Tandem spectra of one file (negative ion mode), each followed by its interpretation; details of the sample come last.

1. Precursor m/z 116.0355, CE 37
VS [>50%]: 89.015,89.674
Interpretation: Ion formula probably C4H6NO3-. This scan alone may not settle the call. Much of the strong signal is not assigned to this ion. Retention 1819 s.

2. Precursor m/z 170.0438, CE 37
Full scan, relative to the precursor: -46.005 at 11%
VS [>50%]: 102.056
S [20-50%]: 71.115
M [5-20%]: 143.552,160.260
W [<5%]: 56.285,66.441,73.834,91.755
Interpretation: Composition C5H9NNaO4-; not identified further. Another ion of the same compound would help confirm this. Confidence 0.93. Retention 1820 s.
Peak formulas, by exact mass: m/z 102.056 C4H8NO2- loss of CHNaO2

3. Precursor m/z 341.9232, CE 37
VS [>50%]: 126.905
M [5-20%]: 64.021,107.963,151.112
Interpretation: Likely inorganic or metal-containing ion. Confidence 0.65. Retention 1821 s.

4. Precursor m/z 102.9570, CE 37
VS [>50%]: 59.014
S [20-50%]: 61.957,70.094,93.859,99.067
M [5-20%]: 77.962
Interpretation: No formula scored well. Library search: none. The spectrum may be mixed. Retention 1827 s.

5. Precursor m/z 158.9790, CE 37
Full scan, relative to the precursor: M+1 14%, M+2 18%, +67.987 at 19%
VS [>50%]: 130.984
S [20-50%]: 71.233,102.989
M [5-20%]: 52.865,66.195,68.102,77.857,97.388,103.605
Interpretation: Probably not a sample metabolite as such: magnesium adduct ion, MgC3H3O6-. This scan alone may not settle the call. Confidence 0.84. Retention 1832 s.

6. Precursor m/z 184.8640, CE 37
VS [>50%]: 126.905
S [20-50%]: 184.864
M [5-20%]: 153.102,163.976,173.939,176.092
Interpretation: Likely inorganic or metal-containing ion. Confidence 0.65. Retention 1834 s.

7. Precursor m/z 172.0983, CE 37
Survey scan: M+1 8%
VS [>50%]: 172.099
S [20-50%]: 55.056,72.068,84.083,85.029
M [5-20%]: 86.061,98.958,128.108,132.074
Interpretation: C8H14NO3-; most likely C8H15NO3 as [M-H]-. No structure assigned. Confidence 0.72. Retention 1838 s.
Peak formulas, by exact mass: m/z 172.099 precursor | m/z 128.108 C7H14NO- loss of CO2 | m/z 86.061 C4H8NO- loss of C4H6O2 | m/z 85.029 C4H5O2- loss of C4H9NO | m/z 84.083 C5H10N- loss of C3H4O3 | m/z 55.056 C4H7-
Ranked candidates for C8H15NO3 [M-H]-: 0.08 Acrylamide-sodium acrylate resin, CCC(CC(C)C(=O)O)C(N)=O | 0.05 CC1CN(C(C)(C)C(=O)O)CO1 (in silico) | 0.87 not listed

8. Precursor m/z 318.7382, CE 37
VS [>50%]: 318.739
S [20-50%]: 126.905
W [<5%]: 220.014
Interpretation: Likely inorganic or metal-containing ion. Confidence 0.65. Retention 1843 s.

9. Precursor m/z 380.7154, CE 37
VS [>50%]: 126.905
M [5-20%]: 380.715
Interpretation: Likely inorganic or metal-containing ion. Confidence 0.65. Retention 1854 s.

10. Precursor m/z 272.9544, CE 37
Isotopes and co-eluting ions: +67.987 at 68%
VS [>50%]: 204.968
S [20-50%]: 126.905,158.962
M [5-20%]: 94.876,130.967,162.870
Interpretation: Likely inorganic or metal-containing ion. Confidence 0.80. Retention 1854 s.

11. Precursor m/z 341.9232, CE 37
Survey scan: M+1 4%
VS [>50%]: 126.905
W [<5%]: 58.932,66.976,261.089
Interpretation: Likely inorganic or metal-containing ion. Confidence 0.65. Retention 1855 s.

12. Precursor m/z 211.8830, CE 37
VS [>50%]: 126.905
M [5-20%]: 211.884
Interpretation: Likely inorganic or metal-containing ion. Confidence 0.65. Retention 1862 s.

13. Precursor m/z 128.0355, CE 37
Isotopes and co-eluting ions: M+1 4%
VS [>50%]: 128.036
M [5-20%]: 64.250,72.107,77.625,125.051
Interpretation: Ion formula probably C5H6NO3-. Another ion of the same compound would help confirm this. Retention 1866 s.

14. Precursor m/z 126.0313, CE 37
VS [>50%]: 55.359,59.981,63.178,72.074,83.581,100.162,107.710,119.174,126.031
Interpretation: Ion formula probably C4H4N3O2-. Another ion of the same compound would help confirm this. Much of the strong signal is not assigned to this ion. The spectrum may be mixed. Retention 1867 s.

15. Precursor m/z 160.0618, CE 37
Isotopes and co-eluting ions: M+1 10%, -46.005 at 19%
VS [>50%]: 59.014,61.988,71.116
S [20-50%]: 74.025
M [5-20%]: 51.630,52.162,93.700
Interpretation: Composition C6H10NO4-; not identified further. Confidence 1.00. Retention 1880 s.
Peak formulas, by exact mass: m/z 74.025 C2H4NO2- loss of C4H6O2 | m/z 59.014 C2H3O2-

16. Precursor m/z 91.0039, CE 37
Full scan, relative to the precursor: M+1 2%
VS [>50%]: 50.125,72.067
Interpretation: Ion formula probably C2H3O4-. Another ion of the same compound would help confirm this. Much of the strong signal is not assigned to this ion. Retention 1889 s.

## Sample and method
Source: Mus musculus
Acquired on: Thermo Q Exactive Plus Orbitrap
Time: 60 min after glutamine
Genotype: GLS2 knockout
Material: primary hepatocytes
Treatment: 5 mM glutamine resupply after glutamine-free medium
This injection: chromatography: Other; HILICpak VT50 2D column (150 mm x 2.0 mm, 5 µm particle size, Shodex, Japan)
Data set: GLS2KO vs WT mouse hepatocytes
